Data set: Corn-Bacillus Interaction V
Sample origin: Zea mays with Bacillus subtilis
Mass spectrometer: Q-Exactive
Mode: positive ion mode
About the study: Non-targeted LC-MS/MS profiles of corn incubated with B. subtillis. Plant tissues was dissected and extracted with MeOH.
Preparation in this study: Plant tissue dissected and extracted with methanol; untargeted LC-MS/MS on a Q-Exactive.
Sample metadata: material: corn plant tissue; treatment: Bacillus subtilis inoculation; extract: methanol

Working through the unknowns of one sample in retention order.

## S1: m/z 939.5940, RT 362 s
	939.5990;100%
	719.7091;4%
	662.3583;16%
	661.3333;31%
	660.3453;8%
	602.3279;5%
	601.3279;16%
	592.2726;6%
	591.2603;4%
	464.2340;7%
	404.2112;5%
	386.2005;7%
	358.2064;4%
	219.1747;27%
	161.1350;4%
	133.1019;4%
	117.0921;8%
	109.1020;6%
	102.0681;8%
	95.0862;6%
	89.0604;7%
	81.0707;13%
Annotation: A weak lead: PI 42:6, C51H87O13P, [M+H]+. A better scan would help confirm this.
Peak assignments: m/z 81.0707 C6H9+; m/z 95.0862 C7H11+; m/z 109.1020 C8H13+; m/z 133.1019 C10H13+; m/z 219.1747 C15H23O+; m/z 386.2005 C23H31O3P+•; m/z 404.2112 C23H33O4P+•; m/z 661.3333 C32H54O12P+; m/z 662.3583 C36H55O9P+•; m/z 939.5990 precursor

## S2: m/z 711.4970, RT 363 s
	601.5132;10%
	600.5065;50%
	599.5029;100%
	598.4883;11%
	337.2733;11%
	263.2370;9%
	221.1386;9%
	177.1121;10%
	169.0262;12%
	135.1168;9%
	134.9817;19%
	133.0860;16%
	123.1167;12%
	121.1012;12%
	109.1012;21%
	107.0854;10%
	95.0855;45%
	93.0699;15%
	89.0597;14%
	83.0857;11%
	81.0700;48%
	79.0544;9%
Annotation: [M+H]+ of C40H71O8P; probably CCCCCC=CCC=CCCCCCCCC(=O)OCC(COP(=O)(O)OC)OC(=O)CCCCCCCC=CCC=CCCCCC or a near isomer.
Peak assignments: m/z 79.0544 C6H7+; m/z 81.0700 C6H9+; m/z 83.0857 C6H11+; m/z 93.0699 C7H9+; m/z 95.0855 C7H11+; m/z 107.0854 C8H11+; m/z 109.1012 C8H13+; m/z 121.1012 C9H13+; m/z 123.1167 C9H15+; m/z 135.1168 C10H15+; m/z 169.0262 C4H10O5P+; m/z 263.2370 C18H31O+; m/z 337.2733 C21H37O3+; m/z 599.5029 C39H67O4+
Structure candidates for C40H71O8P [M+H]+, most likely first: CCCCCC=CCC=CCCCCCCCC(=O)OCC(COP(=O)(O)OC)OC(=O)CCCCCCCC=CCC=CCCCCC 0.22; none of these 0.78

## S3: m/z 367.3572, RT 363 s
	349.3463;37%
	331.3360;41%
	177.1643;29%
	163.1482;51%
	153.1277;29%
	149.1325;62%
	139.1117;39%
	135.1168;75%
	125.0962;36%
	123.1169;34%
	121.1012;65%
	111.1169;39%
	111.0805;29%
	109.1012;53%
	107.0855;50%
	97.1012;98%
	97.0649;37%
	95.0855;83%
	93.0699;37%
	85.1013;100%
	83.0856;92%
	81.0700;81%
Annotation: A weak lead: FA 24:1, C24H46O2, [M+H]+.
Peak assignments: m/z 81.0700 C6H9+; m/z 83.0856 C6H11+; m/z 85.1013 C6H13+; m/z 93.0699 C7H9+; m/z 95.0855 C7H11+; m/z 97.0649 C6H9O+; m/z 97.1012 C7H13+; m/z 107.0855 C8H11+; m/z 109.1012 C8H13+; m/z 111.0805 C7H11O+; m/z 111.1169 C8H15+; m/z 121.1012 C9H13+; m/z 123.1169 C9H15+; m/z 125.0962 C8H13O+; m/z 135.1168 C10H15+; m/z 139.1117 C9H15O+; m/z 149.1325 C11H17+; m/z 153.1277 C10H17O+; m/z 163.1482 C12H19+; m/z 177.1643 C13H21+; m/z 331.3360 C24H43+; m/z 349.3463 C24H45O+

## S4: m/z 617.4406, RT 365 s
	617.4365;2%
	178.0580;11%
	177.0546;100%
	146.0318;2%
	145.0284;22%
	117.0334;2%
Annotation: Tentatively COc1cc(C=CC(=O)OCC2COC(=O)CCCCCCCCCCCCCCCCCCCCCCCO2)ccc1O or a related isomer (C37H60O7, [M+H]+).
Peak assignments: m/z 145.0284 C9H5O2+; m/z 177.0546 C10H9O3+; m/z 617.4365 precursor
Structure candidates, most likely first: COc1cc(C=CC(=O)OCC2COC(=O)CCCCCCCCCCCCCCCCCCCCCCCO2)ccc1O as [M+H]+ 0.32; COc1cc(C=CC(=O)OCCCCCCCCCCCCCCCCCCCCCCCC(=O)OCC(O)CO)ccc1O as [M+H-H2O]+ 0.09; none of these 0.59

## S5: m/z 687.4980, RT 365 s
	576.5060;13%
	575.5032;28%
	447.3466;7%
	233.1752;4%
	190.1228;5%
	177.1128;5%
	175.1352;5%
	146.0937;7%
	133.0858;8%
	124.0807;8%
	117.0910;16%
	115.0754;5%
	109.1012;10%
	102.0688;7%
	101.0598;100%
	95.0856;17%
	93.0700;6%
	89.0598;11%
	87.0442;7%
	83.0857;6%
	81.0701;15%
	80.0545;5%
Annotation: Likely formula C38H71O8P ([M+H]+, ion C38H72O8P+). Likely class: Glycerophospholipids.
Peak assignments: m/z 81.0701 C6H9+; m/z 83.0857 C6H11+; m/z 87.0442 C4H7O2+; m/z 93.0700 C7H9+; m/z 95.0856 C7H11+; m/z 101.0598 C5H9O2+; m/z 109.1012 C8H13+; m/z 115.0754 C6H11O2+; m/z 117.0910 C6H13O2+; m/z 233.1752 C12H25O4+; m/z 447.3466 C28H47O4+; m/z 575.5032 C37H67O4+
Structure candidates for C38H71O8P [M+H]+, most likely first: CCCCCC=CCC=CCCCCCCCC(=O)OC(COC(=O)CCCCCCCCCCCCCCC)COP(=O)(O)OC 0.21; CCCCCCCC=CCCCCCCCC(=O)OCC(COP(=O)(O)OC)OC(=O)CCCCCCCC=CCCCCCCC 0.05; none of these 0.74

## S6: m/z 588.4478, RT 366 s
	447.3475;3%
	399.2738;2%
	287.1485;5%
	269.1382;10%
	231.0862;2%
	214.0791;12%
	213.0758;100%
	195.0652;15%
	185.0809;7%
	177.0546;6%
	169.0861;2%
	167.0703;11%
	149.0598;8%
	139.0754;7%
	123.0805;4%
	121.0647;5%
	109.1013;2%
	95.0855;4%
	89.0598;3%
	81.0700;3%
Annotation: Likely formula C32H58O8 ([M+NH4]+, ion C32H62NO8+). Likely class: Carboxylic acids and derivatives.
Peak assignments: m/z 95.0855 C7H11+; m/z 121.0647 C8H9O+; m/z 139.0754 C8H11O2+; m/z 149.0598 C9H9O2+; m/z 167.0703 C9H11O3+; m/z 177.0546 C10H9O3+; m/z 185.0809 C9H13O4+; m/z 195.0652 C10H11O4+; m/z 213.0758 C10H13O5+; m/z 269.1382 C14H21O5+; m/z 287.1485 C14H23O6+
Structure candidates for C32H58O8 [M+NH4]+, most likely first: tris(2-ethylhexyl) 2-acetyloxypropane-1,2,3-tricarboxylate, CCCCC(CC)COC(=O)CC(CC(=O)OCC(CC)CCCC)(OC(C)=O)C(=O)OCC(CC)CCCC 0.27; none of these 0.73

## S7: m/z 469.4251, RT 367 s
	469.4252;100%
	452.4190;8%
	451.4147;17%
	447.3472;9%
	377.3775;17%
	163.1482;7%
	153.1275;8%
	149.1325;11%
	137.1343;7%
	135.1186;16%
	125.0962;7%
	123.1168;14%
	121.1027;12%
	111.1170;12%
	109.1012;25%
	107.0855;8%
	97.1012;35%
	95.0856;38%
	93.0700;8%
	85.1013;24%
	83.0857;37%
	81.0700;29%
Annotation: A weak lead: MG 26:1, C29H56O4, [M+H]+.
Peak assignments: m/z 81.0700 C6H9+; m/z 83.0857 C6H11+; m/z 85.1013 C6H13+; m/z 93.0700 C7H9+; m/z 95.0856 C7H11+; m/z 97.1012 C7H13+; m/z 107.0855 C8H11+; m/z 109.1012 C8H13+; m/z 111.1170 C8H15+; m/z 123.1168 C9H15+; m/z 125.0962 C8H13O+; m/z 149.1325 C11H17+; m/z 153.1275 C10H17O+; m/z 163.1482 C12H19+; m/z 377.3775 C26H49O+; m/z 451.4147 C29H55O3+; m/z 469.4252 precursor

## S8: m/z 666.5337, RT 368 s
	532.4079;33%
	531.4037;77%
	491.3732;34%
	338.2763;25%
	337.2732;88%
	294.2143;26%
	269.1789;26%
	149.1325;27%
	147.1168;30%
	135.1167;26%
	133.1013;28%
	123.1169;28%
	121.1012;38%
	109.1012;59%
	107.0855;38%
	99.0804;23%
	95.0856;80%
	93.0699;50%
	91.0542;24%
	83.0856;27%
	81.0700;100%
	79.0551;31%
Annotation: By mass alone: 149.1325 C11H17+, 147.1168 C11H15+, 135.1167 C10H15+, 133.1013 C10H13+, 123.1169 C9H15+, 121.1012 C9H13+, 109.1012 C8H13+, 107.0855 C8H11+, 99.0804 C6H11O+, 95.0856 C7H11+, 93.0699 C7H9+, 91.0542 C7H7+, 83.0856 C6H11+, 81.0700 C6H9+. Commonly read as 91.0542 (benzyl or tropylium), though other structures fit.

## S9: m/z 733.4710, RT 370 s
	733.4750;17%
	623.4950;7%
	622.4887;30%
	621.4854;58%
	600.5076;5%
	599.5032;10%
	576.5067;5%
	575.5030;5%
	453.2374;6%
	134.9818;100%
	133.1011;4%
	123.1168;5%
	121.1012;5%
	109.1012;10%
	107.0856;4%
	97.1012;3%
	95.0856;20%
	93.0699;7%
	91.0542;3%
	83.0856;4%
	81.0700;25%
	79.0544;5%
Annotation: By mass alone: 123.1168 C9H15+, 109.1012 C8H13+, 95.0856 C7H11+, 93.0699 C7H9+, 81.0700 C6H9+, 79.0544 C6H7+.

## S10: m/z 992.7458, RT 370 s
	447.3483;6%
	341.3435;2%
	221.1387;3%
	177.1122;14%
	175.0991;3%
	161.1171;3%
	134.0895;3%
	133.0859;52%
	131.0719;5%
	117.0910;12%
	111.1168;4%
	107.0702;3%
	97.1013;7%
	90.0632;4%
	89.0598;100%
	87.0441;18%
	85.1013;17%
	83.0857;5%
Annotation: Tentatively CCCCCCCCCCCCCCCCCCOCCOCCOCCOCCOCCOCCOCCOCCOCCOCCOCCOCCOCCOCCOCCOCCO or a related isomer (C50H102O17, [M+NH4]+).
Peak assignments: m/z 83.0857 C6H11+; m/z 85.1013 C6H13+; m/z 87.0441 C4H7O2+; m/z 89.0598 C4H9O2+; m/z 97.1013 C7H13+; m/z 111.1168 C8H15+; m/z 117.0910 C6H13O2+; m/z 133.0859 C6H13O3+; m/z 177.1122 C8H17O4+; m/z 447.3483 C28H47O4+
Structure candidates for C50H102O17 [M+NH4]+, most likely first: CCCCCCCCCCCCCCCCCCOCCOCCOCCOCCOCCOCCOCCOCCOCCOCCOCCOCCOCCOCCOCCOCCO 0.53; CC(C)CCCCCCCCCCCCCCCOCCOCCOCCOCCOCCOCCOCCOCCOCCOCCOCCOCCOCCOCCOCCOCCO 0.04; none of these 0.43

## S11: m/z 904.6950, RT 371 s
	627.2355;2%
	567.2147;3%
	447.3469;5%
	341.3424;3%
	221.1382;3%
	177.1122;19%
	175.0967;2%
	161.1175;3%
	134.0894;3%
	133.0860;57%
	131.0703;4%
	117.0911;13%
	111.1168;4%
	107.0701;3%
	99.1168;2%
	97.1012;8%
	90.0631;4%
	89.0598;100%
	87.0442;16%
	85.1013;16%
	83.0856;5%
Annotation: Likely formula C46H94O15 ([M+NH4]+, ion C46H98NO15+). Likely class: Organooxygen compounds.
Peak assignments: m/z 83.0856 C6H11+; m/z 85.1013 C6H13+; m/z 87.0442 C4H7O2+; m/z 89.0598 C4H9O2+; m/z 97.1012 C7H13+; m/z 117.0911 C6H13O2+; m/z 131.0703 C6H11O3+; m/z 133.0860 C6H13O3+; m/z 177.1122 C8H17O4+; m/z 447.3469 C28H47O4+
Structure candidates for C46H94O15 [M+NH4]+, most likely first: CCCCCCCCCCCCCCCCCCOCCOCCOCCOCCOCCOCCOCCOCCOCCOCCOCCOCCOCCOCCO 0.48; none of these 0.52

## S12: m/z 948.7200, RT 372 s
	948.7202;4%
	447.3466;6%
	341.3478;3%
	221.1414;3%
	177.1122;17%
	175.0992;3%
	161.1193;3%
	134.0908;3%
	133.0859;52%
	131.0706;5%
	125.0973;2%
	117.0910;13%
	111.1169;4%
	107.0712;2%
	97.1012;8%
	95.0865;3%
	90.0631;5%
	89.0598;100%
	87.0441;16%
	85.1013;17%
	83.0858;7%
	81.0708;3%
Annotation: Likely formula C48H98O16 ([M+NH4]+, ion C48H102NO16+).
Peak assignments: m/z 83.0858 C6H11+; m/z 85.1013 C6H13+; m/z 87.0441 C4H7O2+; m/z 89.0598 C4H9O2+; m/z 97.1012 C7H13+; m/z 117.0910 C6H13O2+; m/z 131.0706 C6H11O3+; m/z 133.0859 C6H13O3+; m/z 177.1122 C8H17O4+; m/z 447.3466 C28H47O4+; m/z 948.7202 precursor
Structure candidates for C48H98O16 [M+NH4]+, most likely first: CCCCCCCCCCCCCCCCCCOCCOCCOCCOCCOCCOCCOCCOCCOCCOCCOCCOCCOCCOCCOCCO 0.48; none of these 0.52

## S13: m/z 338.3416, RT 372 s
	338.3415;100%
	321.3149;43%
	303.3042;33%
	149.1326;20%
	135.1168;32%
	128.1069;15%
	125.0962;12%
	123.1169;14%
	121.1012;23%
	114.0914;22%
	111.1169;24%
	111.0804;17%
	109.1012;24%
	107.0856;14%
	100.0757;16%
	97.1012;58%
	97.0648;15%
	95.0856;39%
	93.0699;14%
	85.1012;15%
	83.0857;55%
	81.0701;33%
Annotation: Likely formula C22H43NO ([M+H]+, ion C22H44NO+). Likely class: Fatty Acyls.
Peak assignments: m/z 81.0701 C6H9+; m/z 83.0857 C6H11+; m/z 85.1012 C6H13+; m/z 93.0699 C7H9+; m/z 95.0856 C7H11+; m/z 97.0648 C6H9O+; m/z 97.1012 C7H13+; m/z 100.0757 C5H10NO+; m/z 107.0856 C8H11+; m/z 109.1012 C8H13+; m/z 111.0804 C7H11O+; m/z 111.1169 C8H15+; m/z 114.0914 C6H12NO+; m/z 121.1012 C9H13+; m/z 123.1169 C9H15+; m/z 125.0962 C8H13O+; m/z 128.1069 C7H14NO+; m/z 135.1168 C10H15+; m/z 149.1326 C11H17+; m/z 303.3042 C22H39+; m/z 321.3149 C22H41O+; m/z 338.3415 precursor

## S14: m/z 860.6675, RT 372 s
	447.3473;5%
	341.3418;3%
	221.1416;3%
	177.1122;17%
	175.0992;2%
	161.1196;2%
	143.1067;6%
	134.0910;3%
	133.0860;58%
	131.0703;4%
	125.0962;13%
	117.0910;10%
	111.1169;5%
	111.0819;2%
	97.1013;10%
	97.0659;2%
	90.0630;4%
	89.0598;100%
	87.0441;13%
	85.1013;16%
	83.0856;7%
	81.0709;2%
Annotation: Tentatively CCCCCCCCCCCCCCCCCCOCCOCCOCCOCCOCCOCCOCCOCCOCCOCCOCCOCCOCCO or a related isomer (C44H90O14, [M+NH4]+). Likely class: Organooxygen compounds.
Peak assignments: m/z 83.0856 C6H11+; m/z 85.1013 C6H13+; m/z 87.0441 C4H7O2+; m/z 89.0598 C4H9O2+; m/z 97.1013 C7H13+; m/z 111.1169 C8H15+; m/z 117.0910 C6H13O2+; m/z 125.0962 C8H13O+; m/z 133.0860 C6H13O3+; m/z 143.1067 C8H15O2+; m/z 177.1122 C8H17O4+; m/z 447.3473 C28H47O4+
Structure candidates for C44H90O14 [M+NH4]+, most likely first: CCCCCCCCCCCCCCCCCCOCCOCCOCCOCCOCCOCCOCCOCCOCCOCCOCCOCCOCCO 0.59; none of these 0.41

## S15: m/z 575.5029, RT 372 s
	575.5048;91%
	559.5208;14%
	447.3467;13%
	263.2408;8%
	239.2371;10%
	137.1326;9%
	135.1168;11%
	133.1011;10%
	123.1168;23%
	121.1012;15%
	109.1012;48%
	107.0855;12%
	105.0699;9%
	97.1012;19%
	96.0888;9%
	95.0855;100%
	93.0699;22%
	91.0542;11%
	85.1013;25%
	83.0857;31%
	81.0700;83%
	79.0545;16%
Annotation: Best ion formula, uncertain: C37H67O4+.
Peak assignments: m/z 79.0545 C6H7+; m/z 81.0700 C6H9+; m/z 83.0857 C6H11+; m/z 85.1013 C6H13+; m/z 91.0542 C7H7+; m/z 93.0699 C7H9+; m/z 95.0855 C7H11+; m/z 97.1012 C7H13+; m/z 105.0699 C8H9+; m/z 107.0855 C8H11+; m/z 109.1012 C8H13+; m/z 121.1012 C9H13+; m/z 123.1168 C9H15+; m/z 133.1011 C10H13+; m/z 135.1168 C10H15+; m/z 137.1326 C10H17+; m/z 239.2371 C16H31O+; m/z 447.3467 C28H47O4+; m/z 575.5048 precursor

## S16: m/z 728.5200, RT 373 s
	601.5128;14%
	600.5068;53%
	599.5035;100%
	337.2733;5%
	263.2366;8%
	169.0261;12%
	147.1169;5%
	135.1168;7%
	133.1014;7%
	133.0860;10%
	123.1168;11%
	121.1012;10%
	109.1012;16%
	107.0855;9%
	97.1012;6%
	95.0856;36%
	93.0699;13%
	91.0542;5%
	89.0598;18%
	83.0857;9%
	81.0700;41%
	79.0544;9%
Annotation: [M+NH4]+ of C40H71O8P; probably CCCCCC=CCC=CCCCCCCCC(=O)OCC(COP(=O)(O)OC)OC(=O)CCCCCCCC=CCC=CCCCCC or a near isomer.
Peak assignments: m/z 79.0544 C6H7+; m/z 81.0700 C6H9+; m/z 83.0857 C6H11+; m/z 91.0542 C7H7+; m/z 93.0699 C7H9+; m/z 95.0856 C7H11+; m/z 97.1012 C7H13+; m/z 107.0855 C8H11+; m/z 109.1012 C8H13+; m/z 121.1012 C9H13+; m/z 123.1168 C9H15+; m/z 133.1014 C10H13+; m/z 135.1168 C10H15+; m/z 147.1169 C11H15+; m/z 169.0261 C4H10O5P+; m/z 263.2366 C18H31O+; m/z 337.2733 C21H37O3+; m/z 599.5035 C39H67O4+
Structure candidates for C40H71O8P [M+NH4]+, most likely first: CCCCCC=CCC=CCCCCCCCC(=O)OCC(COP(=O)(O)OC)OC(=O)CCCCCCCC=CCC=CCCCCC 0.72; CCC=CCC=CCC=CCCCCCCCCCC(=O)OC(COC(=O)CCCCCCCC=CCCCCCC)COP(=O)(O)OC 0.03; none of these 0.25

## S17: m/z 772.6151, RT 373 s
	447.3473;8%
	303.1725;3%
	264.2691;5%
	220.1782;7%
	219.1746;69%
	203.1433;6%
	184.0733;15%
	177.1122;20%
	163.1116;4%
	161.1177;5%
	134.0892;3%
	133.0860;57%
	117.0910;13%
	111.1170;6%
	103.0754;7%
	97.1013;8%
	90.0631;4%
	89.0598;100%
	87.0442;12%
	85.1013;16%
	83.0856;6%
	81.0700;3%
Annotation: Tentatively CCCCCCCCCCCCCCCCCCOCCOCCOCCOCCOCCOCCOCCOCCOCCOCCOCCO or a related isomer (C40H82O12, [M+NH4]+). A better scan would help confirm this.
Peak assignments: m/z 83.0856 C6H11+; m/z 85.1013 C6H13+; m/z 87.0442 C4H7O2+; m/z 89.0598 C4H9O2+; m/z 97.1013 C7H13+; m/z 103.0754 C5H11O2+; m/z 111.1170 C8H15+; m/z 117.0910 C6H13O2+; m/z 133.0860 C6H13O3+; m/z 161.1177 C8H17O3+; m/z 177.1122 C8H17O4+; m/z 184.0733 C9H12O4+•; m/z 203.1433 C14H19O+; m/z 219.1746 C15H23O+; m/z 264.2691 C18H34N+
Structure candidates for C40H82O12 [M+NH4]+, most likely first: CCCCCCCCCCCCCCCCCCOCCOCCOCCOCCOCCOCCOCCOCCOCCOCCOCCO 0.53; none of these 0.47

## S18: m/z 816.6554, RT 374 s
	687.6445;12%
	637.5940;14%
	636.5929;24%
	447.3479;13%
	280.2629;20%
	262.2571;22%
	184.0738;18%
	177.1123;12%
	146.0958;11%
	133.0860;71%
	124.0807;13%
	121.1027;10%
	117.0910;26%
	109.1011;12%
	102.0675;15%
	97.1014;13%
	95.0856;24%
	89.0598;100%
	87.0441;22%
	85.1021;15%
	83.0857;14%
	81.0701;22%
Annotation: Likely formula C46H89NO10 ([M+H]+, ion C46H90NO10+). A better scan would help confirm this.
Peak assignments: m/z 81.0701 C6H9+; m/z 83.0857 C6H11+; m/z 85.1021 C6H13+; m/z 87.0441 C4H7O2+; m/z 95.0856 C7H11+; m/z 97.1014 C7H13+; m/z 109.1011 C8H13+; m/z 117.0910 C6H13O2+; m/z 146.0958 C10H12N+; m/z 184.0738 C9H12O4+•; m/z 280.2629 C18H34NO+; m/z 447.3479 C28H47O4+; m/z 636.5929 C40H78NO4+; m/z 637.5940 C44H77O2+

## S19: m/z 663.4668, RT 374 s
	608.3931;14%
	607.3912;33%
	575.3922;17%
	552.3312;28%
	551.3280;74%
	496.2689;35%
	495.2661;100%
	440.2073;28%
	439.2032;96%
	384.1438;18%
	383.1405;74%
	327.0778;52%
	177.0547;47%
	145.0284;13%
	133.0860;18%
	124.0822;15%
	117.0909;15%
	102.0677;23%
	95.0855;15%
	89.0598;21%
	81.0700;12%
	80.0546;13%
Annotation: By mass alone: 133.0860 C6H13O3+, 95.0855 C7H11+, 89.0598 C4H9O2+, 81.0700 C6H9+. Commonly read as 133.0860 (polyethylene glycol unit), 89.0598 (polyethylene glycol unit), though other structures fit.

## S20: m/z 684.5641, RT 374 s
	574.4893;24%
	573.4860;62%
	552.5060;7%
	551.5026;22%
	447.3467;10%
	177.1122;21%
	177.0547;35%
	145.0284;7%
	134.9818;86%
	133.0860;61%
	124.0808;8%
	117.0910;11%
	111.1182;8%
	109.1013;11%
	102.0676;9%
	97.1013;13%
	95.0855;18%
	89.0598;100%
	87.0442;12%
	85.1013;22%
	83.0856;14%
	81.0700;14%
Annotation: By mass alone: 133.0860 C6H13O3+, 117.0910 C6H13O2+, 109.1013 C8H13+, 97.1013 C7H13+, 95.0855 C7H11+, 89.0598 C4H9O2+, 87.0442 C4H7O2+, 85.1013 C6H13+, 83.0856 C6H11+, 81.0700 C6H9+. Commonly read as 133.0860 (polyethylene glycol unit), 89.0598 (polyethylene glycol unit), though other structures fit.

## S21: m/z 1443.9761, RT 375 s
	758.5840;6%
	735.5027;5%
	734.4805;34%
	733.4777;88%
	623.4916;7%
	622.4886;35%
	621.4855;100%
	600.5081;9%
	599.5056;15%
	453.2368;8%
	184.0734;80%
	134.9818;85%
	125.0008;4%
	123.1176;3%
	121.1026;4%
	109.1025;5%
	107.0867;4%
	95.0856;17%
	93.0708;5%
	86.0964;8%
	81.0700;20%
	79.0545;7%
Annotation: By mass alone: 95.0856 C7H11+, 86.0964 C5H12N+, 81.0700 C6H9+, 79.0545 C6H7+.

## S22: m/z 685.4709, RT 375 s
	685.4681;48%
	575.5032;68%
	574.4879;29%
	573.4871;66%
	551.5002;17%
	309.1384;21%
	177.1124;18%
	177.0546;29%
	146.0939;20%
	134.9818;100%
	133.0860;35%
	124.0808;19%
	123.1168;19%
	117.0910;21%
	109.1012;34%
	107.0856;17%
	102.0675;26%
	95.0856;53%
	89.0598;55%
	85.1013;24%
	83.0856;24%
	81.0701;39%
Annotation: By mass alone: 133.0860 C6H13O3+, 123.1168 C9H15+, 117.0910 C6H13O2+, 109.1012 C8H13+, 107.0856 C8H11+, 95.0856 C7H11+, 89.0598 C4H9O2+, 85.1013 C6H13+, 83.0856 C6H11+, 81.0701 C6H9+. Commonly read as 133.0860 (polyethylene glycol unit), 89.0598 (polyethylene glycol unit), though other structures fit.
